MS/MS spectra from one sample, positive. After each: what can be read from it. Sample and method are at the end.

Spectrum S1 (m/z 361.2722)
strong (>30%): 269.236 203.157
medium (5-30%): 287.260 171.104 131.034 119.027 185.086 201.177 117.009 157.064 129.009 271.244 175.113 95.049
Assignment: Best ion formula, uncertain: C23H37O3+. Some main peaks are unassigned, so the spectrum may be mixed. RT = 61.4 min

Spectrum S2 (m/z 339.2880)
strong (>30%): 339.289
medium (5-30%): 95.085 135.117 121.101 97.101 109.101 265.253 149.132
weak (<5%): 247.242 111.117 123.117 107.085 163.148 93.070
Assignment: Likely formula C21H40O4 ([M+H-H2O]+, ion C21H39O3+). (p = 0.84). RT = 61.4 min.
Peak formulas, by exact mass: 93.070: C7H9+; 95.085: C7H11+; 97.101: C7H13+; 107.085: C8H11+; 109.101: C8H13+; 111.117: C8H15+; 121.101: C9H13+; 123.117: C9H15+; 135.117: C10H15+; 149.132: C11H17+; 163.148: C12H19+; 247.242: C18H31+; 265.253: C18H33O+; 339.289: precursor

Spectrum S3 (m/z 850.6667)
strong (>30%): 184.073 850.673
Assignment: Likely formula C50H92NO7P ([M+H]+, ion C50H93NO7P+). (p = 0.79). RT = 61.4 min.
Peak formulas, by exact mass: 184.073: C5H15NO4P+; 850.673: precursor

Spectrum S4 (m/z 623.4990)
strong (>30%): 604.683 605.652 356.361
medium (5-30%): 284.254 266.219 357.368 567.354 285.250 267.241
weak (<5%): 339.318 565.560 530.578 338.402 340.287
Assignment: Best ion formula, uncertain: C39H68NaO4+. Another ion of the same compound would help confirm this. RT = 61.4 min

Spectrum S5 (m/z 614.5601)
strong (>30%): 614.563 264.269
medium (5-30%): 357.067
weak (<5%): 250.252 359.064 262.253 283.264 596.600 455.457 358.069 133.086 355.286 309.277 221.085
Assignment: Reads as inorganic or metal-containing ion. A better scan would help confirm this. (p = 0.78). RT = 61.5 min

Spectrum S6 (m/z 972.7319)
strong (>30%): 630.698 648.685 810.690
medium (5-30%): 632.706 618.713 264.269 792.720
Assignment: Ion formula C54H102NO13+; adduct and structure open. A better scan would help confirm this. RT = 61.6 min

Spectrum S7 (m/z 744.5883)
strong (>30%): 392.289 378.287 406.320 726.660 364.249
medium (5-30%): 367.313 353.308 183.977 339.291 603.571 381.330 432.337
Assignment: Best ion formula, uncertain: C42H83NO7P+. A better scan would help confirm this. RT = 61.8 min

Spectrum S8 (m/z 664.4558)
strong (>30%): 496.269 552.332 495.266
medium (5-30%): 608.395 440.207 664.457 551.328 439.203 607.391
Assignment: Best ion formula, uncertain: C42H64O4P+. The selected precursor is its M+1 isotope peak. RT = 62.0 min

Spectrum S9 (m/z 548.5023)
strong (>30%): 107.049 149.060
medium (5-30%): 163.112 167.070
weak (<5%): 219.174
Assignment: [M+NH4]+ of C35H62O3; probably Irganox 1076, CCCCCCCCCCCCCCCCCCOC(=O)CCc1cc(C(C)(C)C)c(O)c(C(C)(C)C)c1 or a near isomer. Class: Fatty Acyls. (p = 0.81). RT = 62.1 min.
Structure candidates for C35H62O3 [M+NH4]+, most likely first: Irganox 1076, CCCCCCCCCCCCCCCCCCOC(=O)CCc1cc(C(C)(C)C)c(O)c(C(C)(C)C)c1 (0.81); none of these (0.19)
Peak formulas, by exact mass: 107.049: C7H7O+; 149.060: C9H9O2+; 163.112: C11H15O+; 167.070: C9H11O3+; 219.174: C15H23O+

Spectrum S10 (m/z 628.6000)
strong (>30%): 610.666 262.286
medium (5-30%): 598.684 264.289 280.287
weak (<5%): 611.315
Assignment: Ion formula C42H78NO2+; adduct and structure open. A better scan would help confirm this. Some main peaks are unassigned, so the spectrum may be mixed. RT = 62.2 min

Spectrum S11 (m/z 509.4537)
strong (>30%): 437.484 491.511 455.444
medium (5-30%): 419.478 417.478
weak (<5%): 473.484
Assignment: Best ion formula, uncertain: C32H61O4+. A better scan would help confirm this. Some main peaks are unassigned, so the spectrum may be mixed. RT = 62.2 min

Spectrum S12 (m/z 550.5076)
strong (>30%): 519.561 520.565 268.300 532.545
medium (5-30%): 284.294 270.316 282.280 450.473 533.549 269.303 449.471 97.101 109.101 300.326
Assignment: Best ion formula, uncertain: C35H66NO3+. The selected precursor is its M+2 isotope peak. RT = 62.3 min

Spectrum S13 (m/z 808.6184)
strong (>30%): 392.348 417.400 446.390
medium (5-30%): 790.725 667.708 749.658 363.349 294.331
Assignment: Ion formula C47H87NO7P+; adduct and structure open. A better scan would help confirm this. Some main peaks are unassigned, so the spectrum may be mixed. RT = 62.3 min

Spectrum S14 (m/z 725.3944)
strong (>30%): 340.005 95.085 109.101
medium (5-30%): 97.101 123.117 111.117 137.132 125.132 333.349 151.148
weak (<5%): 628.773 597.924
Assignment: Fragments with one fitting formula: 151.148 C11H19+, 137.132 C10H17+, 125.132 C9H17+, 123.117 C9H15+, 111.117 C8H15+, 109.101 C8H13+, 97.101 C7H13+, 95.085 C7H11+. RT = 62.3 min

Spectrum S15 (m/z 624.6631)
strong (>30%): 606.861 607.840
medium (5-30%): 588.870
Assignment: Reads as inorganic or metal-containing ion. A better scan would help confirm this. (p = 0.78). RT = 62.4 min

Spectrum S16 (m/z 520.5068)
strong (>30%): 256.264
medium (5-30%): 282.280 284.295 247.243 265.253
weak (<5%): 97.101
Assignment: [M+H]+ of C34H65NO2; a weak lead is N-hexadecanoyloctadec-9-enamide, CCCCCCCCC=CCCCCCCCC(=O)NC(=O)CCCCCCCCCCCCCCC or something close to it. Class: Fatty Acyls. (p = 0.61). RT = 62.5 min.
Structure candidates for C34H65NO2 [M+H]+, most likely first: N-hexadecanoyloctadec-9-enamide, CCCCCCCCC=CCCCCCCCC(=O)NC(=O)CCCCCCCCCCCCCCC (0.61); none of these (0.39)
Peak formulas, by exact mass: 97.101: C7H13+; 247.243: C18H31+; 256.264: C16H34NO+; 265.253: C18H33O+; 282.280: C18H36NO+; 284.295: C18H38NO+

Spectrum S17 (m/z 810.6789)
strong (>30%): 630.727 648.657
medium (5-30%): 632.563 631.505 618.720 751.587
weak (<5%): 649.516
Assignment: Best ion formula, uncertain: C48H92NO8+. Some main peaks are unassigned, so the spectrum may be mixed. RT = 62.7 min

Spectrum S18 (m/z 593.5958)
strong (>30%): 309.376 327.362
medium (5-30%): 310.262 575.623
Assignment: Best ion formula, uncertain: C38H77N2O2+. A better scan would help confirm this. Some main peaks are unassigned, so the spectrum may be mixed. RT = 62.7 min

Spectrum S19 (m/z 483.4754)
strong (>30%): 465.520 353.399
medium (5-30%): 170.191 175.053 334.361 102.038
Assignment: Best ion formula, uncertain: C31H63O3+. A better scan would help confirm this. RT = 62.7 min

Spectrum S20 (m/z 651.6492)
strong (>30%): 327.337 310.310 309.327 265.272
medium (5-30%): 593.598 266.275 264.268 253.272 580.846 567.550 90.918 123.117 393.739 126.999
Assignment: Reads as inorganic or metal-containing ion. A better scan would help confirm this. (p = 0.78). RT = 62.8 min

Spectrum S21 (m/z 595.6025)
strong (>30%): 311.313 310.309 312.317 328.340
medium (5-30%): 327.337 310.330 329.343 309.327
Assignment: Best ion formula, uncertain: C38H77N2O2+. The selected precursor is its M+2 isotope peak. RT = 62.8 min

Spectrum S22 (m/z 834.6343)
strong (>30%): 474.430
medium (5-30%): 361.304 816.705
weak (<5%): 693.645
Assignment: Best ion formula, uncertain: C49H89NO7P+. (p = 0.50). RT = 63.2 min.
Peak formulas, by exact mass: 474.430: C31H56NO2+

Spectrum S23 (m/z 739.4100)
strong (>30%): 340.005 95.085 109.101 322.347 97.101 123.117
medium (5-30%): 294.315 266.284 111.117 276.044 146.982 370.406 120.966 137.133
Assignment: Formula candidates: C36H59N4O12+ 0.10. Fragments with one fitting formula: 137.133 C10H17+, 123.117 C9H15+, 111.117 C8H15+, 109.101 C8H13+, 97.101 C7H13+, 95.085 C7H11+. RT = 63.3 min

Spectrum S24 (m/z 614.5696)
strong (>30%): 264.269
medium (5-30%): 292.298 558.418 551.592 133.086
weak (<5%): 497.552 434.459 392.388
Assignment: Ion formula C37H76NO5+; adduct and structure open. Class: Glycerolipids. A better scan would help confirm this. (p = 0.92). RT = 63.3 min.
Peak formulas, by exact mass: 264.269: C18H34N+

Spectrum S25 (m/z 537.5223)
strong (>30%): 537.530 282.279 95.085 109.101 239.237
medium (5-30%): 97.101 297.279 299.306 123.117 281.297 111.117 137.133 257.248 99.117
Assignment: Fragments with one fitting formula: 137.133 C10H17+, 123.117 C9H15+, 111.117 C8H15+, 109.101 C8H13+, 99.117 C7H15+, 97.101 C7H13+, 95.085 C7H11+. RT = 63.3 min

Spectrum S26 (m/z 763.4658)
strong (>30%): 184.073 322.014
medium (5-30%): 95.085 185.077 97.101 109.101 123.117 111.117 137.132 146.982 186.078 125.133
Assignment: Fragments with one fitting formula: 137.132 C10H17+, 125.133 C9H17+, 123.117 C9H15+, 111.117 C8H15+, 109.101 C8H13+, 97.101 C7H13+, 95.085 C7H11+. RT = 63.4 min

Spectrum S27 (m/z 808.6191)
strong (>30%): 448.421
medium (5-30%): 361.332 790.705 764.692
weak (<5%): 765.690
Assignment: Ion formula C47H87NO7P+; adduct and structure open. Class: Glycerophospholipids. A better scan would help confirm this. (p = 0.97). RT = 63.4 min.
Peak formulas, by exact mass: 361.332: C21H45O4+

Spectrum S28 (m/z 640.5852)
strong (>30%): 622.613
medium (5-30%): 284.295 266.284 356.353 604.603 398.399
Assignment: Ion formula C39H78NO5+; adduct and structure open. Some main peaks are unassigned, so the spectrum may be mixed. RT = 63.5 min

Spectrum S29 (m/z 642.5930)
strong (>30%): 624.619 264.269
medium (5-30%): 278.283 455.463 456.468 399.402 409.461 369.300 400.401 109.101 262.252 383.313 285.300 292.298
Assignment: Fragments with one fitting formula: 109.101 C8H13+. RT = 63.7 min

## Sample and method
Sample origin: Homo sapiens
MS platform: LTQ Orbitrap Velos
Preparation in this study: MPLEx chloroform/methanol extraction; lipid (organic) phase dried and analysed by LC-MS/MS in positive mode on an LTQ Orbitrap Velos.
This injection: material: Calu-3 2B4 cells; method: lipidomics, positive mode; treatment: MERS-CoV delta35 mutant infection; time: 18 hours
Dataset: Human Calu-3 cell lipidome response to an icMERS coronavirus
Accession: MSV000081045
